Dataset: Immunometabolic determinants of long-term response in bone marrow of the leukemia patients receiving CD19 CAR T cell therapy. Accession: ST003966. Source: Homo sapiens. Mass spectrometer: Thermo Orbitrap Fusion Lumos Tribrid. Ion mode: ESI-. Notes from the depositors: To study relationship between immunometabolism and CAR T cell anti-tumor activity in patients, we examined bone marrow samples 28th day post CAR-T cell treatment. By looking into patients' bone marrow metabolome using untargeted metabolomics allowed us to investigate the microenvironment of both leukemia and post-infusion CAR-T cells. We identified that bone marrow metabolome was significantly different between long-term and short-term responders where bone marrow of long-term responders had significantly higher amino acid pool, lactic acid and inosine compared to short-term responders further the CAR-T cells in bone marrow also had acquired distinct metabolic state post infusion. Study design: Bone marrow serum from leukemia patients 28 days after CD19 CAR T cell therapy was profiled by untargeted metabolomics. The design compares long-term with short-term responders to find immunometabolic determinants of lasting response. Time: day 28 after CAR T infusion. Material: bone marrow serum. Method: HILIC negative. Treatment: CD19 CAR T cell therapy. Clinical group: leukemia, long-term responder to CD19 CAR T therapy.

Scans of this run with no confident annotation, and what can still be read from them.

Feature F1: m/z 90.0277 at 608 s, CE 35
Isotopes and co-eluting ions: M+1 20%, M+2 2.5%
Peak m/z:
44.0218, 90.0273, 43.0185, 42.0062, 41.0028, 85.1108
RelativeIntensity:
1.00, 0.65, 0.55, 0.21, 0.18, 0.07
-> Composition C3H5O3-; not identified further. The selected precursor is its M+1 isotope peak.

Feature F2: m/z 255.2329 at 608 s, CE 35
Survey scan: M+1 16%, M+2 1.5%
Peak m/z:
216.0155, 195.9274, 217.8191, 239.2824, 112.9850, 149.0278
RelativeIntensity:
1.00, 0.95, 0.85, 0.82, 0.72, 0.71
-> Best ion formula, uncertain: C16H31O2-. Much of the strong signal is not assigned to this ion.

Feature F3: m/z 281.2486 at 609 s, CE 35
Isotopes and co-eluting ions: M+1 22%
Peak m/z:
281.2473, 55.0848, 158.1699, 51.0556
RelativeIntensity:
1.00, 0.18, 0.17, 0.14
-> Best ion formula, uncertain: C18H33O2-.

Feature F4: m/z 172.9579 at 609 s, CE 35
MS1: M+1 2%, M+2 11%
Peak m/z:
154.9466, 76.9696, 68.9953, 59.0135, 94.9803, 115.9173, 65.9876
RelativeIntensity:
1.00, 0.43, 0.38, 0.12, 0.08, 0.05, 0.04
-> Likely inorganic or metal-containing ion.

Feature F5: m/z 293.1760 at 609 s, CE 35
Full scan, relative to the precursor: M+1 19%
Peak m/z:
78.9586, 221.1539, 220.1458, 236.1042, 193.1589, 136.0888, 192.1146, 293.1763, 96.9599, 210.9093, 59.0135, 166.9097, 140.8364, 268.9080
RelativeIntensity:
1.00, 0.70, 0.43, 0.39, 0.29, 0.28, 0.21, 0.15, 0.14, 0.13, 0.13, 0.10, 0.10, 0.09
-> Likely formula C17H26O4 ([M-H]-, ion C17H25O4-).
Assigned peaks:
m/z 293.1763 C17H25O4- (precursor)
m/z 236.1042 C13H16O4-•
m/z 221.1539 C14H21O2- (loss of C3H4O2)
m/z 220.1458 C14H20O2-•
m/z 193.1589 C13H21O-
m/z 192.1146 C12H16O2-•
m/z 136.0888 C9H12O-•
m/z 59.0135 C2H3O2-
Structure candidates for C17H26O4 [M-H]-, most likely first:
CC(C)(C)C1=CC(O)(CCC(=O)O)C=C(C(C)(C)C)C1=O 0.27
2-(3,5-ditert-butyl-4-hydroxyphenoxy)propanoic acid, CC(Oc1cc(C(C)(C)C)c(O)c(C(C)(C)C)c1)C(=O)O 0.03
something else 0.70

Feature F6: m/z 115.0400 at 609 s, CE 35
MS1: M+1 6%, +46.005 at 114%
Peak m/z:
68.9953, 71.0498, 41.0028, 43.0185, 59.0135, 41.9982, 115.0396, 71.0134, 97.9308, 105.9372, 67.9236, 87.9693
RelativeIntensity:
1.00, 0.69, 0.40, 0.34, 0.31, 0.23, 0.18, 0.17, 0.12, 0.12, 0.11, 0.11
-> Composition C5H7O3-; not identified further.
Assigned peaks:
m/z 115.0396 C5H7O3- (precursor)
m/z 71.0498 C4H7O- (loss of CO2)
m/z 71.0134 C3H3O2- (loss of C2H4O)
m/z 59.0135 C2H3O2- (loss of C3H4O)
m/z 43.0185 C2H3O- (loss of C3H4O2)
m/z 41.0028 C2HO- (loss of C3H6O2)

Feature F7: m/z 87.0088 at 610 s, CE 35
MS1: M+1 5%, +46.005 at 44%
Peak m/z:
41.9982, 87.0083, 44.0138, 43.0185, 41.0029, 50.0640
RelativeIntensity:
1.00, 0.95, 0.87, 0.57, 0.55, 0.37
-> Composition C3H3O3-; not identified further. Much of the strong signal is not assigned to this ion.

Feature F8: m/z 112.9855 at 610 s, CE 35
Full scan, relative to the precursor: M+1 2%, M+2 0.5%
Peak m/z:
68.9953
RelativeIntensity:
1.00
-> [M-H]- of C2HF3O2, probably Trifluoroacetic acid, O=C(O)C(F)(F)F. Likely class: Carboxylic acids and derivatives.
Assigned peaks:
m/z 68.9953 CF3- (loss of CO2)
Structure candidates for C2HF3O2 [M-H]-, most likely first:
Trifluoroacetic acid, O=C(O)C(F)(F)F 0.76
something else 0.24

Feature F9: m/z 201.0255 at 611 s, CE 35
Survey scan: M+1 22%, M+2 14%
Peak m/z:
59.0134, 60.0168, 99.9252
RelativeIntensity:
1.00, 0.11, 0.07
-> Formula: undetermined. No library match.

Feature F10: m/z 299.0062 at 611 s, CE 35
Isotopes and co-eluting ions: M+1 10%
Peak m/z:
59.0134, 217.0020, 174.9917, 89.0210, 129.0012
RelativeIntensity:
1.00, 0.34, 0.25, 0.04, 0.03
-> Fragments with one fitting formula: 59.0134 C2H3O2-. Tentative formulas, best first: C9H4FN4O7- (score 0.11, explains 48%). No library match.

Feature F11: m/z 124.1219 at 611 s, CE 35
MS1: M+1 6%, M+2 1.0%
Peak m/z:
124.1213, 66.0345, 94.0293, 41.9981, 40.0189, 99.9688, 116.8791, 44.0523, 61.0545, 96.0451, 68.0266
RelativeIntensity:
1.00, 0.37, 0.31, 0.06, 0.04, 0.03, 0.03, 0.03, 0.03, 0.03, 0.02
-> Formula: undetermined. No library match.

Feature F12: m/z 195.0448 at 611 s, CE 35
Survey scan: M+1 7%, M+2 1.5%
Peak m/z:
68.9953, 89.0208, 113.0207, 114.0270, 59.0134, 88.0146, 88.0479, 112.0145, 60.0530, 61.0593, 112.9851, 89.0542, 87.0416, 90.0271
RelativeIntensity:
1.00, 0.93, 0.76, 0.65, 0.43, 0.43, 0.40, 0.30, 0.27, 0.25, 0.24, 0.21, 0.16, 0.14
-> Fragments with one fitting formula: 59.0134 C2H3O2-. Formula: undetermined. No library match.

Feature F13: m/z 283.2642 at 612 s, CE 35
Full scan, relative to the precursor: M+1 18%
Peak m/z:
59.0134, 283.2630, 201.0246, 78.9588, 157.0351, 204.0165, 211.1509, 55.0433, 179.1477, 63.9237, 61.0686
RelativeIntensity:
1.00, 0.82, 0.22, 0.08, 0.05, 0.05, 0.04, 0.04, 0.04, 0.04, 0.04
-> Likely formula C18H36O2 ([M-H]-, ion C18H35O2-).
Assigned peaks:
m/z 283.2630 C18H35O2- (precursor)
m/z 59.0134 C2H3O2-
Structure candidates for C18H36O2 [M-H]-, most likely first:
stearic acid, CCCCCCCCCCCCCCCCCC(=O)O 0.21
Palmityl acetate, CCCCCCCCCCCCCCCCOC(C)=O 0.07
something else 0.72

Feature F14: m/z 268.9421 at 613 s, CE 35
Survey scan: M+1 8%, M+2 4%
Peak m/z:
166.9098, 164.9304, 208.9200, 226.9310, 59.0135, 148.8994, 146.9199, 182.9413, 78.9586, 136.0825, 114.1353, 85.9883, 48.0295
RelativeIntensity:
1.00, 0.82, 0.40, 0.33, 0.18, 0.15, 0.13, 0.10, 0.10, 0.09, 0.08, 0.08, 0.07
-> Likely inorganic or metal-containing ion.

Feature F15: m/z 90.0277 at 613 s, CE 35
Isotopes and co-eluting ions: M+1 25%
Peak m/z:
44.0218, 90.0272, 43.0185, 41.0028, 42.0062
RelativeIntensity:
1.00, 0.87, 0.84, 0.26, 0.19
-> Composition C3H5O3-; not identified further. The selected precursor is its M+1 isotope peak.

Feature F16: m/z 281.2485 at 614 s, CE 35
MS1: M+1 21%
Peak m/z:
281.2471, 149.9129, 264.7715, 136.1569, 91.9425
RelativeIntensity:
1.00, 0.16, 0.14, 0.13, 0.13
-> Best ion formula, uncertain: C18H33O2-.

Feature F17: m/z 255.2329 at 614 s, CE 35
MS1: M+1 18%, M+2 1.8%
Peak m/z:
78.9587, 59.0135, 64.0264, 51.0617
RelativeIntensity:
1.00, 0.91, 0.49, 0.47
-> Best ion formula, uncertain: C16H31O2-. Much of the strong signal is not assigned to this ion.

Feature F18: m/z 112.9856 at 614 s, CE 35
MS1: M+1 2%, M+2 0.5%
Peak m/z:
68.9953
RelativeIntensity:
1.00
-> [M-H]- of C2HF3O2, probably Trifluoroacetic acid, O=C(O)C(F)(F)F. Likely class: Carboxylic acids and derivatives.
Assigned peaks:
m/z 68.9953 CF3- (loss of CO2)
Structure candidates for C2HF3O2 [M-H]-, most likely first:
Trifluoroacetic acid, O=C(O)C(F)(F)F 0.76
something else 0.24

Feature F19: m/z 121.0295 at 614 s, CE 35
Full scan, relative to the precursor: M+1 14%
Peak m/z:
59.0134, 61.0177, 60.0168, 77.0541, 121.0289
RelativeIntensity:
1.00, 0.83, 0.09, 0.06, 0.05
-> Likely formula C7H6O2 ([M-H]-, ion C7H5O2-).

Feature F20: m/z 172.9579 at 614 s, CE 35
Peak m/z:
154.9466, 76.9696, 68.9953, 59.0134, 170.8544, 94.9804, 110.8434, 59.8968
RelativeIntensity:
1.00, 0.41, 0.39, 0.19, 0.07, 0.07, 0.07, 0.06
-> Likely inorganic or metal-containing ion.

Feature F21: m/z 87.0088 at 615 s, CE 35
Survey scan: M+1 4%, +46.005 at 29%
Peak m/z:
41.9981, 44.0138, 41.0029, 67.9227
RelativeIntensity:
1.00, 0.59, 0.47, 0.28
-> Composition C3H3O3-; not identified further. Much of the strong signal is not assigned to this ion.

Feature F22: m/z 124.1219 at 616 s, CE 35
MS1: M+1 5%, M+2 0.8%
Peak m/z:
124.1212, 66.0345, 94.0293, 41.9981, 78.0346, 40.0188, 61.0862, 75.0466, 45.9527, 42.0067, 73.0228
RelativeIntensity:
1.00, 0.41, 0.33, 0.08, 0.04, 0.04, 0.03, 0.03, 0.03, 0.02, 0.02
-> Formula: undetermined. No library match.

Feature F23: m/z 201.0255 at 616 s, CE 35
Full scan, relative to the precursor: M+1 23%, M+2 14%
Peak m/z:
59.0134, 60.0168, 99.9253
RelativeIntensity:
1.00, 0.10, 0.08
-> Formula: undetermined. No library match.

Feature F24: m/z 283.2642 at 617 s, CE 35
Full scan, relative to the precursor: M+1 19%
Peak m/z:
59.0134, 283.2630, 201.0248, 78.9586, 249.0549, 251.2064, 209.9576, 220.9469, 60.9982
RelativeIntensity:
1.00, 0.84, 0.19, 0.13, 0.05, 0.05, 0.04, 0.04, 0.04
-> Likely formula C18H36O2 ([M-H]-, ion C18H35O2-).
Assigned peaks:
m/z 283.2630 C18H35O2- (precursor)
m/z 59.0134 C2H3O2-
Structure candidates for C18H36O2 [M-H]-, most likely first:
stearic acid, CCCCCCCCCCCCCCCCCC(=O)O 0.21
Palmityl acetate, CCCCCCCCCCCCCCCCOC(C)=O 0.07
something else 0.72

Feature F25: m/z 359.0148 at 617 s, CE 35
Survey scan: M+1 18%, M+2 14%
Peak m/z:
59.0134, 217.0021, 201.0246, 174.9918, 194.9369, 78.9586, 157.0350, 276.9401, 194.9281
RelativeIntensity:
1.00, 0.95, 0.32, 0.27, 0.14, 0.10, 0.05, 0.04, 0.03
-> Tentative formulas, best first: C6H17O13P2- (score 0.59, explains 77%). Assuming C6H17O13P2-: fragments: 217.0021 C4H11O6P2-, 201.0246 C4H9O9-, 174.9918 C2H9O5P2-, 157.0350 C3H9O7-, 78.9586 O3P-, 59.0134 C2H3O2-. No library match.

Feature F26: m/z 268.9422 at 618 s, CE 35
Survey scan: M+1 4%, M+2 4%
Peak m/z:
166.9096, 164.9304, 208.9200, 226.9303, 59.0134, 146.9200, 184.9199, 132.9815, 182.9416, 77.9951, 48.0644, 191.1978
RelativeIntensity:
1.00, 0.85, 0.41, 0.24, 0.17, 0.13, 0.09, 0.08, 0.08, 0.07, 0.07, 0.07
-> Likely inorganic or metal-containing ion.

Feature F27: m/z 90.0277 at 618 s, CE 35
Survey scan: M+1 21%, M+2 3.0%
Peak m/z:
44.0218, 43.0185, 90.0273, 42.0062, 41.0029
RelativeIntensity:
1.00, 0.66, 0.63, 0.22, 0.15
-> Composition C3H5O3-; not identified further. The selected precursor is its M+1 isotope peak.

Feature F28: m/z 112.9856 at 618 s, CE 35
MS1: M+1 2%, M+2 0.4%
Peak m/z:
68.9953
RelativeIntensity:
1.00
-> [M-H]- of C2HF3O2, probably Trifluoroacetic acid, O=C(O)C(F)(F)F. Likely class: Carboxylic acids and derivatives.
Assigned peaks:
m/z 68.9953 CF3- (loss of CO2)
Structure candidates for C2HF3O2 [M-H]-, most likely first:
Trifluoroacetic acid, O=C(O)C(F)(F)F 0.76
something else 0.24

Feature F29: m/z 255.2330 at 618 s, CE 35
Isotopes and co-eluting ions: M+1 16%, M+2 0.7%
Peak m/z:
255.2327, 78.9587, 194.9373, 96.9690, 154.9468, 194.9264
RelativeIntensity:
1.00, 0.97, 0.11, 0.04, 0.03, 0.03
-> Best ion formula, uncertain: C16H31O2-. Much of the strong signal is not assigned to this ion.
